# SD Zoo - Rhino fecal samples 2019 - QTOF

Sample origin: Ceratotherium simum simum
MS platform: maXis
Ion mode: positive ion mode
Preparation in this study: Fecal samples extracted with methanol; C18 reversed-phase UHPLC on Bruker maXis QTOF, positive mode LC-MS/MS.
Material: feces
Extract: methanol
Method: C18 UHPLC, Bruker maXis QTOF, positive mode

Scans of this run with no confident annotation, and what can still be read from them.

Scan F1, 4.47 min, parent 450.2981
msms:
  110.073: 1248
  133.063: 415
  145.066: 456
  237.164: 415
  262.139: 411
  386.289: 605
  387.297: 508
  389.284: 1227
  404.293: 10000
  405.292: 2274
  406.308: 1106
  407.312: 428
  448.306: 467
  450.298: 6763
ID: Ion formula probably C24H40N3O5+. This scan alone may not settle the call. Confidence 0.84.
Assigned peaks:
110.073: C5H8N3+
133.063: C4H9N2O3+
145.066: C10H9O+
262.139: C10H20N3O5+ loss of C14H20
389.284: C23H37N2O3+ loss of CH3NO2
404.293: C23H38N3O3+ loss of CH2O2
406.308: C23H40N3O3+ loss of CO2
450.298: C24H40N3O5+ precursor

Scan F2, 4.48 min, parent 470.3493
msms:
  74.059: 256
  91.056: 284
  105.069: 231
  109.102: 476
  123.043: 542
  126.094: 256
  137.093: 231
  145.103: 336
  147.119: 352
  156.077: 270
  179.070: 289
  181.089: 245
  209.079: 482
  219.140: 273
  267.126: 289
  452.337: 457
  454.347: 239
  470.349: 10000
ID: Ion formula probably C26H48NO6+. This scan alone may not settle the call. Confidence 0.80.
Assigned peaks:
74.059: C3H8NO+
91.056: C7H7+
109.102: C8H13+
145.103: C11H13+
147.119: C11H15+
179.070: C10H11O3+
181.089: C10H13O3+
219.140: C14H19O2+
452.337: C26H46NO5+ loss of H2O
470.349: C26H48NO6+ precursor

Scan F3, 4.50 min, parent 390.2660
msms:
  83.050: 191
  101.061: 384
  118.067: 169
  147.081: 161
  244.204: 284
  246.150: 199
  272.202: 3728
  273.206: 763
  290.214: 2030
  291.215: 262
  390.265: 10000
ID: Ion C23H36NO4+, likely [M+H]+ of C23H35NO4; structure open. Confidence 0.80.
Assigned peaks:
83.050: C5H7O+
101.061: C5H9O2+
118.067: C8H8N+
147.081: C10H11O+
246.150: C15H20NO2+ loss of C8H16O2
272.202: C18H26NO+ loss of C5H10O3
290.214: C18H28NO2+ loss of C5H8O2
390.265: C23H36NO4+ precursor

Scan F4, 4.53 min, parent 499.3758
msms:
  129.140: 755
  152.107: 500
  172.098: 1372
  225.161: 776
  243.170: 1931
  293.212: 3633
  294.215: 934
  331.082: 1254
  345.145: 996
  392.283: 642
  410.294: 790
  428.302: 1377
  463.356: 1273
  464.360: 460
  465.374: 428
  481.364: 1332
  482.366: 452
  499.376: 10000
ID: The ion is C27H51N2O6+. Class: Fatty Acyls. This scan alone may not settle the call. Confidence 0.93.
Assigned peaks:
129.140: C7H17N2+
152.107: C9H14NO+
172.098: C8H14NO3+
225.161: C12H21N2O2+
243.170: C12H23N2O3+
410.294: C23H40NO5+ loss of C4H11NO
428.302: C23H42NO6+ loss of C4H9N
463.356: C27H47N2O4+ loss of 2 H2O
481.364: C27H49N2O5+ loss of H2O
499.376: C27H51N2O6+ precursor

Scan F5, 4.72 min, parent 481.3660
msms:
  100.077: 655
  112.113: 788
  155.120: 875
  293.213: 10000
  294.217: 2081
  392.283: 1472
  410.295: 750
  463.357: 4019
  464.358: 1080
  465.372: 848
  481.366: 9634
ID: Ion formula probably C27H49N2O5+. Confidence 0.73.
Assigned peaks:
100.077: C5H10NO+
112.113: C7H14N+
155.120: C8H15N2O+
293.213: C18H29O3+ loss of C9H20N2O2
392.283: C23H38NO4+ loss of C4H11NO
410.295: C23H40NO5+ loss of C4H9N
463.357: C27H47N2O4+ loss of H2O
481.366: C27H49N2O5+ precursor

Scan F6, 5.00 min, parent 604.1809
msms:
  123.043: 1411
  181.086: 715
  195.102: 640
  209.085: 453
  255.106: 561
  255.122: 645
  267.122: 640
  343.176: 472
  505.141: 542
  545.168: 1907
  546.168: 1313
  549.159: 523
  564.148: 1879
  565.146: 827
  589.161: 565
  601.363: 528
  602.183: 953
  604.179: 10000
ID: Ion formula probably C29H24F6N5O3+. This scan alone may not settle the call. Confidence 0.66.
Assigned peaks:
505.141: C26H19F6N2O2+ loss of C3H5N3O
546.168: C28H22F6N3O2+ loss of CH2N2O
549.159: C28H23F6N2O3+ loss of CHN3
564.148: C26H20F6N5O3+ loss of C3H4
604.179: C29H24F6N5O3+ precursor
Candidates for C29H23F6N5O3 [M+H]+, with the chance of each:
Atogepant, CC1C(c2c(F)ccc(F)c2F)CC(NC(=O)c2cnc3c(c2)CC2(C3)C(=O)Nc3ncccc32)C(=O)N1CC(F)(F)F (20%)
other (80%)

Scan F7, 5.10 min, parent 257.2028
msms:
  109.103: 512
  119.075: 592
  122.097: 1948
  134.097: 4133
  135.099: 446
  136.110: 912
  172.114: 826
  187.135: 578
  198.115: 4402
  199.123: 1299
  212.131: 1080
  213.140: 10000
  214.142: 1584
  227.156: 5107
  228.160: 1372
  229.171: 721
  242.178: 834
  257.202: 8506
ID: Tentatively CCC1=C(C)C(=Cc2[nH]c(C)c(CC)c2C)N=C1C or a related isomer (C17H24N2, [M+H]+). Confidence 0.52.
Assigned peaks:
109.103: C8H13+ loss of C9H12N2
122.097: C8H12N+ loss of C9H13N
134.097: C9H12N+ loss of C8H13N
172.114: C12H14N+ loss of C5H11N
199.123: C13H15N2+ loss of C4H10
213.140: C14H17N2+ loss of C3H8
227.156: C15H19N2+ loss of C2H6
229.171: C15H21N2+ loss of C2H4
257.202: C17H25N2+ precursor
Candidates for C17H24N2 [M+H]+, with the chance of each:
CCC1=C(C)C(=Cc2[nH]c(C)c(CC)c2C)N=C1C (31%)
CCC1=C(C)C(C)=NC1=Cc1[nH]c(C)c(CC)c1C (14%)
CCC1=C(CC)C(=Cc2[nH]cc(CC)c2CC)N=C1 (6%)
CCC1=C(C)C(C)=NC1=Cc1[nH]c(C)c(C)c1CC (4%)
other (45%)

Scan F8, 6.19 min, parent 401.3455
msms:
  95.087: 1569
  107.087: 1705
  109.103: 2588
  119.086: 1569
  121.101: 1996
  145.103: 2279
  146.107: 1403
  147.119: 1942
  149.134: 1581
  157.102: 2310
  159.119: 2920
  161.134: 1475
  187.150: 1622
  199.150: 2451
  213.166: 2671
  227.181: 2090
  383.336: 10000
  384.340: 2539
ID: [M+H-2H2O]+ of C27H48O4; probably 5beta-cholestane-3alpha,7alpha,12alpha,26-tetrol, CC(CO)CCCC(C)C1CCC2C3C(O)CC4CC(O)CCC4(C)C3CC(O)C12C or a near isomer. Class: Steroids and steroid derivatives. Confidence 0.74.
Assigned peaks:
95.087: C7H11+
107.087: C8H11+
109.103: C8H13+
119.086: C9H11+
121.101: C9H13+
145.103: C11H13+
147.119: C11H15+
149.134: C11H17+
157.102: C12H13+
159.119: C12H15+
161.134: C12H17+
187.150: C14H19+
199.150: C15H19+
213.166: C16H21+ loss of C11H24O2
227.181: C17H23+ loss of C10H22O2
383.336: C27H43O+ loss of H2O
Candidates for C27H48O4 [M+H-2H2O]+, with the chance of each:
5beta-cholestane-3alpha,7alpha,12alpha,26-tetrol, CC(CO)CCCC(C)C1CCC2C3C(O)CC4CC(O)CCC4(C)C3CC(O)C12C (10%)
other (90%)

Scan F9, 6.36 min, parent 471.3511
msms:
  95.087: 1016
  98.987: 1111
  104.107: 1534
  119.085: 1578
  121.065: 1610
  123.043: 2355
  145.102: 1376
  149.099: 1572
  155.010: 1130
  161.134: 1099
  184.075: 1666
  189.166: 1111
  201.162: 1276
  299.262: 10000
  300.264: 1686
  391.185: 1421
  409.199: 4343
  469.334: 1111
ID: Ion formula probably C30H47O4+. Class: Prenol lipids. Confidence 0.81.
Assigned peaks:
95.087: C7H11+
119.085: C9H11+
121.065: C8H9O+
145.102: C11H13+
149.099: C10H13O+
161.134: C12H17+
189.166: C14H21+
299.262: C18H35O3+ loss of C12H12O

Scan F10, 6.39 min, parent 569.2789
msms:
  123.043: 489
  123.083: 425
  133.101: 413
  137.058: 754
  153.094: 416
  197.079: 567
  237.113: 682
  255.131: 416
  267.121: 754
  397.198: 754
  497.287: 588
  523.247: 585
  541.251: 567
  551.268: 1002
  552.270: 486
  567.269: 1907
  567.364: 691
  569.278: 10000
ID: Ion formula probably C33H37N4O5+. This scan alone may not settle the call. Confidence 0.69.
Assigned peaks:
123.083: C8H11O+
133.101: C10H13+
153.094: C9H13O2+
267.121: C21H15+
497.287: C32H37N2O3+ loss of CN2O2
541.251: C31H33N4O5+ loss of C2H4
551.268: C33H35N4O4+ loss of H2O
569.278: C33H37N4O5+ precursor
Candidates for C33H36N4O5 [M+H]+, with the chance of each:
C=CC1C2=Cc3[nH]c(c(CCC(=O)O)c3C)C=c3[nH]c(c(C)c3CCC(=O)O)=Cc3[nH]c(c(=CO)c3C)=CC(=C1C)N2 (18%)
C=Cc1c2[nH]c(c1C)C=C1NC(Cc3[nH]c(c(CCC(=O)O)c3C)C=c3[nH]c(c(C)c3CCC(=O)O)=C2)C(C)=C1C=O (7%)
CCC1(C)C(=O)c2cc3[nH]c(cc4nc(c5c6[nH]c(cc1n2)c(C)c6C(=O)C5)C(CCC(=O)OC)C4C)c(C)c3CO (4%)
C=Cc1c2[nH]c(c1C)C=c1[nH]c(c(CCC(=O)O)c1C)=Cc1[nH]c(c(C)c1CCC(=O)O)C=c1[nH]c(c(C)c1CO)=C2 (3%)
C=CC1=C(C)C2NC1=Cc1[nH]c(c(CCC(=O)O)c1C)C=c1[nH]c(c(C)c1CCC(=O)O)=Cc1[nH]c(c(C=C)c1C)O2 (3%)
other (65%)

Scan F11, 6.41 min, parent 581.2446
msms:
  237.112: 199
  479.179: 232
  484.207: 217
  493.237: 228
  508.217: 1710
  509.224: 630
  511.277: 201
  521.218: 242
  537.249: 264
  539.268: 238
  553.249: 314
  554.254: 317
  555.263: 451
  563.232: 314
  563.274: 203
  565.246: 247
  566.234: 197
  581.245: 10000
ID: Ion formula probably C30H38NaO10+. This scan alone may not settle the call. Confidence 0.64.
Assigned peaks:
479.179: C27H27O8+ loss of C3H11NaO2
509.224: C29H33O8+ loss of CH5NaO2
521.218: C28H34NaO8+ loss of C2H4O2
537.249: C29H38NaO8+ loss of CO2
553.249: C29H38NaO9+ loss of CO
563.232: C30H36NaO9+ loss of H2O
581.245: C30H38NaO10+ precursor
Candidates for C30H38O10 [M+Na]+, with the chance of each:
CCC(=O)OC1C2C(=O)C(C)(C(C(O)C(=O)OC)C1(C)C)C1CCC3(C)C(c4ccoc4)OC(=O)CC3C13OC23 (18%)
other (82%)

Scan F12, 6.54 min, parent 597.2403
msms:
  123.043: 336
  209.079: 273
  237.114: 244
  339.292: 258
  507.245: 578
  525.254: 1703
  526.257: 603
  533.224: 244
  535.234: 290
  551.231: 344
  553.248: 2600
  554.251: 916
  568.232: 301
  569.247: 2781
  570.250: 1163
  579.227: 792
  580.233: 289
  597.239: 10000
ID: Losses from the precursor: H2O to 579.227, CO to 569.247, CO2 to 553.248. Formula candidates: C27H42NaO11S+ (score 0.20, explains 81%); C30H37N4O7S+ (score 0.12, explains 81%).

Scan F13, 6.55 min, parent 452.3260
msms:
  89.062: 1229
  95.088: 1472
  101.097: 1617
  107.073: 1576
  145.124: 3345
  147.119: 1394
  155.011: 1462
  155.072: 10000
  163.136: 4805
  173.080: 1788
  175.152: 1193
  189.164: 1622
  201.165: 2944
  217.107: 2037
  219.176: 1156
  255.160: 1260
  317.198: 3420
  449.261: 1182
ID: The ion is C22H46NO8+. This scan alone may not settle the call. Confidence 0.94.
Assigned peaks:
89.062: C4H9O2+
101.097: C6H13O+
107.073: C4H11O3+
145.124: C8H17O2+
147.119: C11H15+
155.072: C8H11O3+
173.080: C8H13O4+
189.164: C14H21+
201.165: C15H21+
217.107: C10H17O5+
219.176: C15H23O+

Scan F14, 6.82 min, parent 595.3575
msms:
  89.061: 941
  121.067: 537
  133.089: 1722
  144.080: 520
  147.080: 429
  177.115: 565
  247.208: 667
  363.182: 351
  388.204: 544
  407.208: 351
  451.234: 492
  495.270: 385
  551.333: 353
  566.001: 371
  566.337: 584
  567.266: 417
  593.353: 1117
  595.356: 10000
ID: By mass alone: 89.061 C4H9O2+.

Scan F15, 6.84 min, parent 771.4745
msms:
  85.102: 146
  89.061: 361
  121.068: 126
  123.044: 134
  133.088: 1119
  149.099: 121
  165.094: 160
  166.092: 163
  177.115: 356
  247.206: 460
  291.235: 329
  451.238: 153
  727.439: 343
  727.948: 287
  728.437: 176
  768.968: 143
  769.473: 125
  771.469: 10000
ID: By mass alone: 89.061 C4H9O2+, 85.102 C6H13+.

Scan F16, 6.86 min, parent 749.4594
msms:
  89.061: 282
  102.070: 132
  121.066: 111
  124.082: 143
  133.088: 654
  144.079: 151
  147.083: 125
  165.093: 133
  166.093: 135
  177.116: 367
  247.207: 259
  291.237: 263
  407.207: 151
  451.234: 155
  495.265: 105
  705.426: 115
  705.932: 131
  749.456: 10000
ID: Ion formula probably C34H69O17+. This scan alone may not settle the call. Confidence 0.73.
Assigned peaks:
89.061: C4H9O2+
121.066: C8H9O+
133.088: C6H13O3+
165.093: C10H13O2+
247.207: C17H27O+
291.237: C19H31O2+
705.426: C32H65O16+ loss of C2H4O
749.456: C34H69O17+ precursor
Candidates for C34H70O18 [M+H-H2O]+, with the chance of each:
HO-PEG17-OH, OCCOCCOCCOCCOCCOCCOCCOCCOCCOCCOCCOCCOCCOCCOCCOCCOCCO (30%)
other (70%)

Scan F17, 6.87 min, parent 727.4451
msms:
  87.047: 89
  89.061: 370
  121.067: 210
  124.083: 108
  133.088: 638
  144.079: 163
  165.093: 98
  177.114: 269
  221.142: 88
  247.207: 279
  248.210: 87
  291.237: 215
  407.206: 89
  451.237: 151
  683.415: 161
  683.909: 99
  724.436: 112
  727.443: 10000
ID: By mass alone: 89.061 C4H9O2+.

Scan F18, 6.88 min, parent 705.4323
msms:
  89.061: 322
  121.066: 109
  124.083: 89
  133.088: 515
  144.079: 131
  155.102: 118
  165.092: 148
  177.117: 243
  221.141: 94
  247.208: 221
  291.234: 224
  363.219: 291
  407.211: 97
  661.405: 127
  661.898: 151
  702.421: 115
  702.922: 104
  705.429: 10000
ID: Ion formula probably C32H65O16+. This scan alone may not settle the call. Confidence 0.75.
Assigned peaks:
89.061: C4H9O2+
121.066: C8H9O+
133.088: C6H13O3+
165.092: C10H13O2+
221.141: C10H21O5+
247.208: C17H27O+
291.234: C19H31O2+
363.219: C21H31O5+
661.405: C30H61O15+ loss of C2H4O
705.429: C32H65O16+ precursor
Candidates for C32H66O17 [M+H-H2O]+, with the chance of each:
HO-PEG16-OH, OCCOCCOCCOCCOCCOCCOCCOCCOCCOCCOCCOCCOCCOCCOCCOCCO (30%)
other (70%)

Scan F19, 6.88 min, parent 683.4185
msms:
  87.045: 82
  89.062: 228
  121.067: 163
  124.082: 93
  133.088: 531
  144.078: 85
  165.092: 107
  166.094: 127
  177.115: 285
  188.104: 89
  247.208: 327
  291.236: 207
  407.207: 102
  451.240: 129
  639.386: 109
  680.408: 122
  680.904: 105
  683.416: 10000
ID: By mass alone: 89.062 C4H9O2+, 87.045 C4H7O2+.

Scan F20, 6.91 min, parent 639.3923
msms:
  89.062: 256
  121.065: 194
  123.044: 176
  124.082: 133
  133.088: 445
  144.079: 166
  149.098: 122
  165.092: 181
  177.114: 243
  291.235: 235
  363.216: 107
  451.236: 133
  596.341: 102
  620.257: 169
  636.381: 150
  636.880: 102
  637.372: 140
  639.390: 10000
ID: By mass alone: 89.062 C4H9O2+.

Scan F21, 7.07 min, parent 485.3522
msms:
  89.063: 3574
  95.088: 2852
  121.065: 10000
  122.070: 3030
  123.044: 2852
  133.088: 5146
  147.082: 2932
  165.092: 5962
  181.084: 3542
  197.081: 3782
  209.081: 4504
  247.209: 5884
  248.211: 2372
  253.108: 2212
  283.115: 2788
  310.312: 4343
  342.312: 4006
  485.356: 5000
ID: Ion formula probably C27H49O7+. Confidence 0.53.
Assigned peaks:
121.065: C8H9O+
147.082: C10H11O+
165.092: C10H13O2+
247.209: C17H27O+
253.108: C13H17O5+
Candidates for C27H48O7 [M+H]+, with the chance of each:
CCCCCCCCCc1ccc(OCCOCCOCCOCCOCCOCCO)cc1 (40%)
other (60%)

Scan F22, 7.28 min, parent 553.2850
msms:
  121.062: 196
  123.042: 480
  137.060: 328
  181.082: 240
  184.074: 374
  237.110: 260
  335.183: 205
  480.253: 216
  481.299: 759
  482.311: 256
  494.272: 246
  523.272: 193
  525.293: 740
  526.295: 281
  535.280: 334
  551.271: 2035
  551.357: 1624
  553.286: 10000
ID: Losses from the precursor: CO to 525.293.

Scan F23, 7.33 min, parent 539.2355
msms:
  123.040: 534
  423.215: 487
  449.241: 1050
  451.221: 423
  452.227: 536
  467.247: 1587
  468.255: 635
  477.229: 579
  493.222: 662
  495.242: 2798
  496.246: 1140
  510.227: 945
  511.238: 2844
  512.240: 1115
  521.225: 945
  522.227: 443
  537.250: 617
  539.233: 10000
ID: Ion formula probably C31H31N4O5+. Confidence 0.53.
Assigned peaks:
449.241: C29H29N4O+ loss of C2H2O4
452.227: C30H30NO3+ loss of CHN3O2
467.247: C29H31N4O2+ loss of C2O3
477.229: C30H29N4O2+ loss of CH2O3
493.222: C30H29N4O3+ loss of CH2O2
495.242: C30H31N4O3+ loss of CO2
511.238: C30H31N4O4+ loss of CO
521.225: C31H29N4O4+ loss of H2O
539.233: C31H31N4O5+ precursor

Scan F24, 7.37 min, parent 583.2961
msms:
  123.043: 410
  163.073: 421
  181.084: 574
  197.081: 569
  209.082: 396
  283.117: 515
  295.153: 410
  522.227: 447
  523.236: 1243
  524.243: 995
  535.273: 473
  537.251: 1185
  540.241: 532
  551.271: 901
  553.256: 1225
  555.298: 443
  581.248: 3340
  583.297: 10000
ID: Losses from the precursor: CO to 555.298, CH4O to 551.271, C2H6O to 537.251.

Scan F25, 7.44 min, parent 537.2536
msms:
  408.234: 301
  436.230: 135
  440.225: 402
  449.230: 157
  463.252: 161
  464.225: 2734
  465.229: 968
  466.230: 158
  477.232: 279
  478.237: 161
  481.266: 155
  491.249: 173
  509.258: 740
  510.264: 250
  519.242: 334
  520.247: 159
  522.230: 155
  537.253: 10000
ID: Ion C32H33N4O4+, likely [M+H]+ of C32H32N4O4; structure open. Class: Tetrapyrroles and derivatives. Confidence 0.81.
Assigned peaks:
440.225: C29H30NO3+ loss of C3H3N3O
463.252: C30H31N4O+ loss of C2H2O3
464.225: C31H30NO3+ loss of CH3N3O
477.232: C30H29N4O2+ loss of C2H4O2
481.266: C30H33N4O2+ loss of C2O2
491.249: C31H31N4O2+ loss of CH2O2
509.258: C31H33N4O3+ loss of CO
519.242: C32H31N4O3+ loss of H2O
537.253: C32H33N4O4+ precursor
Candidates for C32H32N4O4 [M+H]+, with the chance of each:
C=Cc1c(C)c2cc3nc(cc4[nH]c(cc5nc(cc1[nH]2)C(C)=C5CC)c(C)c4C(=O)O)C(CCC(=O)O)=C3C (10%)
CCC1=C(C)C2=CC3=NC(=CC4=NC(=CC5=NC(=CC1=N2)C(C)=C5)C(C)=C4CCC(=O)O)C(CCC(=O)O)=C3C (6%)
other (84%)
